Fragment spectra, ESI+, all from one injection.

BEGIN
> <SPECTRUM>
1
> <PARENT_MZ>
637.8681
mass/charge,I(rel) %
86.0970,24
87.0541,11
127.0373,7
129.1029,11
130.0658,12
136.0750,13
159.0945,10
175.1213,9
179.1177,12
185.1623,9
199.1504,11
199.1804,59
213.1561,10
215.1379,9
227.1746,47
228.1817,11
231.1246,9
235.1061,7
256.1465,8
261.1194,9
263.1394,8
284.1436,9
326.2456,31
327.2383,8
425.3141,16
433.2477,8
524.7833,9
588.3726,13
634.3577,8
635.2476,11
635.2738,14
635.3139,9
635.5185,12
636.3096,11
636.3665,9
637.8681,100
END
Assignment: Fragments with one fitting formula: 130.0658 C9H8N+, 129.1029 C6H13N2O+, 87.0541 C3H7N2O+, 86.0970 C5H12N+. No confident formula. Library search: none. RT = 3.4 min

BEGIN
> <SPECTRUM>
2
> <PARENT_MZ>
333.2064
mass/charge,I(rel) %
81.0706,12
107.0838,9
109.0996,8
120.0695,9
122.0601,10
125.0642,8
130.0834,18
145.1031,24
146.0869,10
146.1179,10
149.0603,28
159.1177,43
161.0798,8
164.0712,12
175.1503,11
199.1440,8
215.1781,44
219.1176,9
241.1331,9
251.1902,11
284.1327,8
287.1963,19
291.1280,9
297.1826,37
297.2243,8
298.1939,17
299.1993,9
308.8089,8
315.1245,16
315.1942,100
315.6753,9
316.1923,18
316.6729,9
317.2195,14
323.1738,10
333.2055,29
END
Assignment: C20H29O4+; most likely C20H28O4 as [M+H]+. No structure assigned. RT = 3.4 min.
Annotated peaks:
  m/z 81.0706 C6H9+
  m/z 149.0603 C9H9O2+ (C11H20O2 lost)
  m/z 159.1177 C12H15+ (C8H14O4 lost)
  m/z 161.0798 C7H13O4+ (C13H16 lost)
  m/z 215.1781 C16H23+ (C4H6O4 lost)
  m/z 219.1176 C17H15+ (C3H14O4 lost)
  m/z 297.1826 C20H25O2+ (2 H2O lost)
  m/z 315.1942 C20H27O3+ (H2O lost)
  m/z 333.2055 C20H29O4+ (precursor)

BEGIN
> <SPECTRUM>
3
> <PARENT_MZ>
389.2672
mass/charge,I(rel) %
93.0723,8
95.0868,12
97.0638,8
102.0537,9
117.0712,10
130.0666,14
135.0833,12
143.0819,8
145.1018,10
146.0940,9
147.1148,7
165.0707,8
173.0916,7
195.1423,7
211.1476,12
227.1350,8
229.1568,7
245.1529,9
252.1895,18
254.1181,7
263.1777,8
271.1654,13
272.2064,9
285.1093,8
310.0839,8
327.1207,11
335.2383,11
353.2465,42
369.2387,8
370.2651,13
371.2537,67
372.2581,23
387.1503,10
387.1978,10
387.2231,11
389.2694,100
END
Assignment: Ion formula probably C24H37O4+. RT = 3.4 min

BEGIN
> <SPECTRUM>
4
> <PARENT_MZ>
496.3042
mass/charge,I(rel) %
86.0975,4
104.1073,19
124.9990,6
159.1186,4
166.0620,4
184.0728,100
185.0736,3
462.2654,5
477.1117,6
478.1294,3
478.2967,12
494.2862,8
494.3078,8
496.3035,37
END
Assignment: Tentatively the lipid PC 15:0 (C23H46NO8P, [M+H]+). RT = 3.5 min.
Annotated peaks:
  m/z 104.1073 C5H14NO+
  m/z 124.9990 C2H6O4P+
  m/z 166.0620 C5H13NO3P+
  m/z 184.0728 C5H15NO4P+
  m/z 496.3035 C23H47NO8P+ (precursor)

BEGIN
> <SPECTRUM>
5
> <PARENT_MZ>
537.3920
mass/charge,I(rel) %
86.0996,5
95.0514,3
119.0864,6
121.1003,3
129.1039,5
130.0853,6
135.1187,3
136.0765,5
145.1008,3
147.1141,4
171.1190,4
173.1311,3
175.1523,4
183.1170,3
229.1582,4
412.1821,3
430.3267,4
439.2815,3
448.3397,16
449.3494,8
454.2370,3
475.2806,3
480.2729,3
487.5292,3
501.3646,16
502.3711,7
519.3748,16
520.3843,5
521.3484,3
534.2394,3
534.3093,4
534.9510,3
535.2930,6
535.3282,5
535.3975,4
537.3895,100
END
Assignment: C30H53N2O6+; most likely C30H52N2O6 as [M+H]+. No structure assigned. Likely class: Steroids and steroid derivatives. This scan alone may not settle the call. RT = 3.5 min.
Annotated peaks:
  m/z 119.0864 C9H11+
  m/z 121.1003 C9H13+
  m/z 130.0853 C6H12NO2+
  m/z 136.0765 C8H10NO+
  m/z 145.1008 C11H13+
  m/z 147.1141 C6H15N2O2+
  m/z 173.1311 C13H17+
  m/z 183.1170 C14H15+
  m/z 229.1582 C16H21O+
  m/z 439.2815 C23H39N2O6+ (C7H14 lost)
  m/z 448.3397 C27H46NO4+ (C3H7NO2 lost)
  m/z 501.3646 C30H49N2O4+ (2 H2O lost)
  m/z 519.3748 C30H51N2O5+ (H2O lost)
  m/z 537.3895 C30H53N2O6+ (precursor)

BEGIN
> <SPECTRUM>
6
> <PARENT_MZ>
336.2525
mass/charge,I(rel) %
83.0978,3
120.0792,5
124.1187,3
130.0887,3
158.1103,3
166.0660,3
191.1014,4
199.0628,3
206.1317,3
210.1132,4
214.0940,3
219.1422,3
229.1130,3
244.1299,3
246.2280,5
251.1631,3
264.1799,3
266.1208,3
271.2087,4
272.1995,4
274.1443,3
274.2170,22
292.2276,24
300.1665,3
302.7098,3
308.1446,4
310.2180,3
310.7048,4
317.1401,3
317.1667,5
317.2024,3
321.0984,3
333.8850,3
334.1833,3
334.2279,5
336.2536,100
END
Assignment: Ion formula probably C20H34NO3+. RT = 3.6 min

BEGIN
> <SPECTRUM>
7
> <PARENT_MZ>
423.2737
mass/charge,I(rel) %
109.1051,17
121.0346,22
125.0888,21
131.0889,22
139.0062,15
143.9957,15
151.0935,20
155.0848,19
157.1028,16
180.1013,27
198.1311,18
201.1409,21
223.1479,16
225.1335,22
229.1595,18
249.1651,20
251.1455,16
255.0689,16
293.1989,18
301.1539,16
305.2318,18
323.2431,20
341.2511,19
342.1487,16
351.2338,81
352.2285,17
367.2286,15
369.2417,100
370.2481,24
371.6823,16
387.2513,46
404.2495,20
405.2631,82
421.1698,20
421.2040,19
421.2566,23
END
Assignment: Losses from the precursor: H2O to 405.2631, 2 H2O to 387.2513, 3 H2O to 369.2417. No confident formula. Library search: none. RT = 3.7 min

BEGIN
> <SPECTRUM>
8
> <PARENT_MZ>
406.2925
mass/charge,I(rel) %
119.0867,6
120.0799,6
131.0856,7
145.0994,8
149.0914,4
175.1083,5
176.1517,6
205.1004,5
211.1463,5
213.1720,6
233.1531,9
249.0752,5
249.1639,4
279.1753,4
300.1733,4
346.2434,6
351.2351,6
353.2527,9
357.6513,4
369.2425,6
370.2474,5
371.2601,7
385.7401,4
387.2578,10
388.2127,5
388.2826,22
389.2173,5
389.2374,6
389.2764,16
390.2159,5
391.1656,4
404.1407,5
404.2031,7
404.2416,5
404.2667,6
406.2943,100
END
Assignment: Ion formula probably C24H40NO4+. This scan alone may not settle the call. RT = 3.7 min

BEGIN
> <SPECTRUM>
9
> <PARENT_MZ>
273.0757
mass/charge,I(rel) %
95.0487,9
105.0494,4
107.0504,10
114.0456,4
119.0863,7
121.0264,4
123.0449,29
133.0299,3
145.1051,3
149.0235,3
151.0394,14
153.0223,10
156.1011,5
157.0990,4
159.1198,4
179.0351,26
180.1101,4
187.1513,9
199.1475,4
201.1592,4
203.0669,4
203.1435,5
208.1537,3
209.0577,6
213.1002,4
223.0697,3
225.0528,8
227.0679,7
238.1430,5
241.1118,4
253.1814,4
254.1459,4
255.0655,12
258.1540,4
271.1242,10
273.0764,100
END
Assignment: Ion formula C15H13O5+; adduct and structure open. RT = 3.7 min

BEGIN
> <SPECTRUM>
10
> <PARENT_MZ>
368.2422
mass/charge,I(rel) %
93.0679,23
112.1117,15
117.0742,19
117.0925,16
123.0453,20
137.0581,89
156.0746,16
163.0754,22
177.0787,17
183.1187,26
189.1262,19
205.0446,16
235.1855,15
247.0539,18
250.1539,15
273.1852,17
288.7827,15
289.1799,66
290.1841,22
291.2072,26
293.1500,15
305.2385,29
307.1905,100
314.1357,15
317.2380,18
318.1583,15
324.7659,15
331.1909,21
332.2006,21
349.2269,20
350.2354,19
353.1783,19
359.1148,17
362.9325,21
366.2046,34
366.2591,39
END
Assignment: Ion formula probably C20H34NO5+. RT = 3.8 min

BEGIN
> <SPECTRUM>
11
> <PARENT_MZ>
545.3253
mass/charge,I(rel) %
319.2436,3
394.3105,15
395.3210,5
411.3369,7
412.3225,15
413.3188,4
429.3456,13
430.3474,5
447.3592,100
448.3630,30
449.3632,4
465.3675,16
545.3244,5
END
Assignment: C27H49N2O7S+; most likely C27H48N2O7S as [M+H]+. No structure assigned. Likely class: Steroids and steroid derivatives. RT = 3.8 min.
Annotated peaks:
  m/z 394.3105 C24H44NOS+ (C3H5NO6 lost)
  m/z 411.3369 C24H47N2OS+ (C3H2O6 lost)
  m/z 412.3225 C24H46NO2S+ (C3H3NO5 lost)
  m/z 447.3592 C27H47N2O3+ (H2O4S lost)
  m/z 465.3675 C27H49N2O4+ (SO3 lost)
  m/z 545.3244 C27H49N2O7S+ (precursor)
Ranked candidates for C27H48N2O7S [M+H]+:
  CC(CCC(=O)NCCCN)C1CCC2C3C(O)CC4CC(OS(=O)(=O)O)CCC4(C)C3CC(O)C12C (in silico) (0.17)
  CC(CCC(=O)NCCCN)C1CCC2C3C(OS(=O)(=O)O)CC4CC(O)CCC4(C)C3CC(O)C12C (in silico) (0.04)
  something else (0.79)

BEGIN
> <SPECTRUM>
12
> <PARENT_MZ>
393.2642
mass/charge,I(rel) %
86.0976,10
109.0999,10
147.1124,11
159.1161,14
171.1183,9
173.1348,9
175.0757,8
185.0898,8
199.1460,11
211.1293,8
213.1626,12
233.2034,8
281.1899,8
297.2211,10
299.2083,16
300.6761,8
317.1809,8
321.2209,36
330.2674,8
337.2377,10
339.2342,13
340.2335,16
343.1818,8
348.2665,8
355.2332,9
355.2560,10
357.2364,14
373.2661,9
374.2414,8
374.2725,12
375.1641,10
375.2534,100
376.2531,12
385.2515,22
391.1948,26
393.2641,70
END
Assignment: Ion formula probably C23H37O5+. RT = 3.8 min.
Annotated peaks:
  m/z 109.0999 C8H13+
  m/z 159.1161 C12H15+
  m/z 175.0757 C11H11O2+
  m/z 213.1626 C16H21+ (C7H16O5 lost)
  m/z 281.1899 C20H25O+ (C3H12O4 lost)
  m/z 297.2211 C21H29O+ (C2H8O4 lost)
  m/z 321.2209 C23H29O+ (H8O4 lost)
  m/z 337.2377 C20H33O4+ (C3H4O lost)
  m/z 339.2342 C23H31O2+ (3 H2O lost)
  m/z 375.2534 C23H35O4+ (H2O lost)
  m/z 393.2641 C23H37O5+ (precursor)

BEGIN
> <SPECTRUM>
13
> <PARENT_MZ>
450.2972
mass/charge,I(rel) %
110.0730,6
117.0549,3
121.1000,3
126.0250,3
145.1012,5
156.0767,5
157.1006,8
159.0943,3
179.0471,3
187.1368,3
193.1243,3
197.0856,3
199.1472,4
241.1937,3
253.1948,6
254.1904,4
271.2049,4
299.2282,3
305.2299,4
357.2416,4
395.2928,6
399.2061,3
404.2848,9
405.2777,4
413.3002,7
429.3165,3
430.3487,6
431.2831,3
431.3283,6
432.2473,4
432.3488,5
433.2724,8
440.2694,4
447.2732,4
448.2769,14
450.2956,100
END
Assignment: Losses from the precursor: NH3 to 433.2724, CH3NO to 405.2777. Fragments with one fitting formula: 145.1012 C11H13+, 117.0549 C5H9O3+. No confident formula. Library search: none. RT = 3.9 min

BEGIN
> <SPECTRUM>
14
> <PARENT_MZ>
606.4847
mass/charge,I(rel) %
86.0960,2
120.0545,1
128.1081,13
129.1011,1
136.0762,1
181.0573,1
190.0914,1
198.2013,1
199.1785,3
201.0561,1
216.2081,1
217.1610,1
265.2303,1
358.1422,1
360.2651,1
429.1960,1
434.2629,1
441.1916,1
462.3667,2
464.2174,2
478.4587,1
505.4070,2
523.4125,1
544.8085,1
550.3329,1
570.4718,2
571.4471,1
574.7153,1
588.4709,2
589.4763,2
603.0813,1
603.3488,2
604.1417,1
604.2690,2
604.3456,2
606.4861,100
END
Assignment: Fragments with one fitting formula: 128.1081 C7H14NO+, 86.0960 C5H12N+. No confident formula. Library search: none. RT = 3.9 min

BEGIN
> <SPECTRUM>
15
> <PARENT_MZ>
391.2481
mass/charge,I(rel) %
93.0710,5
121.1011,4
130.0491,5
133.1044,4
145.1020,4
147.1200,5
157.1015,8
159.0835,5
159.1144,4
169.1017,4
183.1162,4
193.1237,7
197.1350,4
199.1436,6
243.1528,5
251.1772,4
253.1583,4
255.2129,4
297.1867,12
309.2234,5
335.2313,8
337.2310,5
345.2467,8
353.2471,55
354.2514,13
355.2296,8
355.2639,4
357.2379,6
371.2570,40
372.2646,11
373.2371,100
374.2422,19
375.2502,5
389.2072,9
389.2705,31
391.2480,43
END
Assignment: Ion formula probably C23H35O5+. RT = 3.9 min

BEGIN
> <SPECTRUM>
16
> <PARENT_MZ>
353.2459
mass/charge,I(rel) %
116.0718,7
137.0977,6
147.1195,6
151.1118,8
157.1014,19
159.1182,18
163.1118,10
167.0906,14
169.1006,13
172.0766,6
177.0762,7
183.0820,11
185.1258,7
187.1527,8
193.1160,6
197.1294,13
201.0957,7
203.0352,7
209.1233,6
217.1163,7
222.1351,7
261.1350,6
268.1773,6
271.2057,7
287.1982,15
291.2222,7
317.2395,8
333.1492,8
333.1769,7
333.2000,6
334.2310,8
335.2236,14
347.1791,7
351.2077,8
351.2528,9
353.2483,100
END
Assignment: Ion formula probably C24H33O2+. May be an in-source fragment. RT = 3.9 min

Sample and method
Species: Mus musculus
MS platform: maXis
Run details: material: cecum; treatment: control with PIC
Data set: CalTech murine model autism study
